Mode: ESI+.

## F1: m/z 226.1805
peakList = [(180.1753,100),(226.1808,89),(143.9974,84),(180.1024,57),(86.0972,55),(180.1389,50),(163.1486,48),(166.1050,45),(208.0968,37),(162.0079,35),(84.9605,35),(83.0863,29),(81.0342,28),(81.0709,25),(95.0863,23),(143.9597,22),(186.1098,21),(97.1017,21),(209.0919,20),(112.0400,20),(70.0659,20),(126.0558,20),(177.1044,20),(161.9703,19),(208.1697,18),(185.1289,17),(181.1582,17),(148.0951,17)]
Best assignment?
Tentative composition C13H24NO2+. tR 678 s.

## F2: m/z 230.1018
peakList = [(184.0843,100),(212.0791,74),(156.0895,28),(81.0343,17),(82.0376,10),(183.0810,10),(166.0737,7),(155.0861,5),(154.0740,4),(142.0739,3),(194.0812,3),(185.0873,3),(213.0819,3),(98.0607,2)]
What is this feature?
Small ions: 155.0861 C12H11+, 81.0343 C5H5O+. tR 678 s.

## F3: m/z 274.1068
peakList = [(256.1339,100),(86.0608,75,"C4H8NO+"),(143.0860,48,"C11H11+"),(171.0809,43,"C12H11O+"),(274.1078,38,"C15H16NO4+ precursor"),(228.1395,36),(98.0607,17,"C5H8NO+"),(228.1031,13,"C14H14NO2+ (CH2O2 lost)"),(188.1077,9,"C12H14NO+ (C3H2O3 lost)"),(256.0982,8,"C15H14NO3+ (H2O lost)"),(81.0343,6,"C5H5O+"),(108.0451,5,"C6H6NO+"),(109.0288,5,"C6H5O2+"),(214.0500,5,"C12H8NO3+ (C3H8O lost)"),(256.0619,4),(215.0706,4),(257.1367,3),(228.0663,3),(179.0710,3),(149.0603,3),(206.0810,3),(107.0496,3),(126.0555,3),(218.0827,2),(211.0765,2),(163.0759,2),(131.0500,2),(214.0863,2)]
Best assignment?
C15H16NO4+; most likely C15H15NO4 as [M+H]+. No structure assigned. A better scan would help confirm this. tR 678 s.

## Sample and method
Source given for the study: cereal vinegar sediment (food)
Acquired on: Q Exactive HF-X
This injection: method: positive mode, HSS T3, Q Exactive HF-X; material: cereal vinegar sediment; extract: 80% methanol
Study: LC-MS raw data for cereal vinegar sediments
